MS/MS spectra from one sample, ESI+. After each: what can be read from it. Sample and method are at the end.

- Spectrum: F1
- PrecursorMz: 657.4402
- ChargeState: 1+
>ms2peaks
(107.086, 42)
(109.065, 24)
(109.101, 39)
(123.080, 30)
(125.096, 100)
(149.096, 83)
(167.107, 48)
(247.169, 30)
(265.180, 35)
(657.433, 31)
Fragments with one fitting formula: 149.096 C10H13O+, 125.096 C8H13O+, 123.080 C8H11O+, 109.101 C8H13+, 109.065 C7H9O+, 107.086 C8H11+. Candidate ion formulas, none certain: C32H65O13+ 0.51. Top candidate: [M+H]+ of C32H64O13. It comes off at 489 s.

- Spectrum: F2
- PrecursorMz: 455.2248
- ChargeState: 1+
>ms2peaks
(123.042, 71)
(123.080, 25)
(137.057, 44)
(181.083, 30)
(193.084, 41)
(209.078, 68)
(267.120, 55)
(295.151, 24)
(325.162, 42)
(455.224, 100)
Ion C21H36NaO9+, likely [M+Na]+ of C21H36O9; structure open. It comes off at 495 s.

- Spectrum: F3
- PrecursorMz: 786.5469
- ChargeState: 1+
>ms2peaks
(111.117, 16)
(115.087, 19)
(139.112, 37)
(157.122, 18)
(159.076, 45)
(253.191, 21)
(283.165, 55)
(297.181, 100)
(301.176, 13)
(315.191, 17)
Tentatively CCC(C)CCC(O)CC(=O)OC(CCC(C)C)CC(=O)NC(CCCNC(N)=O)C(=O)OC(CCC(C)CC)CC(=O)OC(CCC(C)CC)CC(=O)O or a related isomer (C41H75N3O11, [M+H]+). Class: Carboxylic acids and derivatives. It comes off at 496 s.

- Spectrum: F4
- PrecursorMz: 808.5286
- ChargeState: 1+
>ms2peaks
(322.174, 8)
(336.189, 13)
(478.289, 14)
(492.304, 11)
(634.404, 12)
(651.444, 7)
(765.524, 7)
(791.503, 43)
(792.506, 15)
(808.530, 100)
Mass differences fit NH3 to 791.503, HNCO to 765.524. Tentatively CCC(C)CCC(O)CC(=O)OC(CCC(C)C)CC(=O)NC(CCCNC(N)=O)C(=O)OC(CCC(C)CC)CC(=O)OC(CCC(C)CC)CC(=O)O or a related isomer (C41H75N3O11, [M+Na]+). Class: Carboxylic acids and derivatives. This ion alone may not settle the call. It comes off at 496 s.

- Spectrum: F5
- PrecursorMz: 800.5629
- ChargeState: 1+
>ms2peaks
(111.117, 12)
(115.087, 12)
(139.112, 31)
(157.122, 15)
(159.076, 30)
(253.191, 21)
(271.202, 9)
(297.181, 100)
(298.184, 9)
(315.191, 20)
Ion C42H78N3O11+, likely [M+H]+ of C42H77N3O11; structure open. Class: Carboxylic acids and derivatives. It comes off at 502 s.
Chance of each structure for C42H77N3O11 [M+H]+: 43% CCC(C)CCC(O)CC(=O)OC(CCC(C)CC)CC(=O)NC(CCCNC(N)=O)C(=O)OC(CCC(C)CC)CC(=O)OC(CCC(C)CC)CC(=O)O; 3% CCCCCCC(O)CC(=O)OC(CCCCCC)CC(=O)NC(CCCNC(N)=O)C(=O)OC(CCCCCC)CC(=O)OC(CCCCCC)CC(=O)O; 54% none of these

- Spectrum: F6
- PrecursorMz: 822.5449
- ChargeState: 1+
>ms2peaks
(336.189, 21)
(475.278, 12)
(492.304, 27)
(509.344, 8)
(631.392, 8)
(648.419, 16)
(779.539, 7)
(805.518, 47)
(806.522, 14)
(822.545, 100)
Mass differences fit NH3 to 805.518, HNCO to 779.539. Tentatively CCC(C)CCC(O)CC(=O)OC(CCC(C)CC)CC(=O)NC(CCCNC(N)=O)C(=O)OC(CCC(C)CC)CC(=O)OC(CCC(C)CC)CC(=O)O or a related isomer (C42H77N3O11, [M+Na]+). Class: Carboxylic acids and derivatives. This ion alone may not settle the call. It comes off at 503 s.

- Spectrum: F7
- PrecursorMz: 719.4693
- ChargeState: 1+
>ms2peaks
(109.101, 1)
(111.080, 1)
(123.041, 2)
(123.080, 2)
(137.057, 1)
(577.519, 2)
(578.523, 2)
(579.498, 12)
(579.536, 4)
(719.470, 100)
Ion C39H68NaO10+, likely [M+Na]+ of C39H68O10; structure open. This ion alone may not settle the call. It comes off at 507 s.

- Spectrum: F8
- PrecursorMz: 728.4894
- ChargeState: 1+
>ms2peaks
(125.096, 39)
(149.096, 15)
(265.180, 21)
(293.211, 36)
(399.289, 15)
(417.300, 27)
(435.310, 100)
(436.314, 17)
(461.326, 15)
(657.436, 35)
Fragments with one fitting formula: 149.096 C10H13O+, 125.096 C8H13O+. Candidate ion formulas, none certain: C46H66NO6+ 0.16. It comes off at 511 s.

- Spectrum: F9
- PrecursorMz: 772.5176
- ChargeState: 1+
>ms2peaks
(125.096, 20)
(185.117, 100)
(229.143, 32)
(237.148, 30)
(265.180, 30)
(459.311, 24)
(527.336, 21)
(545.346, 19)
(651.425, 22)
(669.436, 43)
Fragments with one fitting formula: 125.096 C8H13O+. It comes off at 517 s.

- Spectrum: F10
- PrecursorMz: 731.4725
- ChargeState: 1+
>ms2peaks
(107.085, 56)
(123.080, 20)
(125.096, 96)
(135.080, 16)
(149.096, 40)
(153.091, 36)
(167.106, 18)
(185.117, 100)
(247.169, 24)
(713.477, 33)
Ion formula probably C40H68NaO10+. A better scan would help confirm this. It comes off at 540 s.

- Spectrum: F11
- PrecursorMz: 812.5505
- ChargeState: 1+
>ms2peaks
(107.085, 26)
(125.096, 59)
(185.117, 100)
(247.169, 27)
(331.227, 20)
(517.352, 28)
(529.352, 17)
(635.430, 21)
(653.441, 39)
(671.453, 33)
Fragments with one fitting formula: 125.096 C8H13O+, 107.085 C8H11+. It comes off at 550 s.

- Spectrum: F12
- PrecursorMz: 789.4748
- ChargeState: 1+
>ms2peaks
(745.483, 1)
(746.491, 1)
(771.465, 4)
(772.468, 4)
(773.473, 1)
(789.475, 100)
Mass differences fit H2O to 771.465, CO2 to 745.483. Composition C42H70NaO12+; not identified further. This ion alone may not settle the call. It comes off at 553 s.

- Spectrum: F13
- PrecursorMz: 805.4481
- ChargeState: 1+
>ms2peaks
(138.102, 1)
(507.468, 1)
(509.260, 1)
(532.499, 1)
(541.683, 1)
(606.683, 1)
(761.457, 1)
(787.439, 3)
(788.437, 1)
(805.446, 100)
Mass differences fit H2O to 787.439, CO2 to 761.457. Ion C42H70KO12+, likely [M+K]+ of C42H70O12; structure open. This ion alone may not settle the call. It comes off at 557 s.

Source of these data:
Organism or sample type: Streptomyces sp.
MS platform: Q Exactive
Sample metadata: method: C18 reversed phase, positive mode DDA, Q Exactive; material: culture extract; extract: methanol; time: 14 days; medium: ISP-2 agar
Title: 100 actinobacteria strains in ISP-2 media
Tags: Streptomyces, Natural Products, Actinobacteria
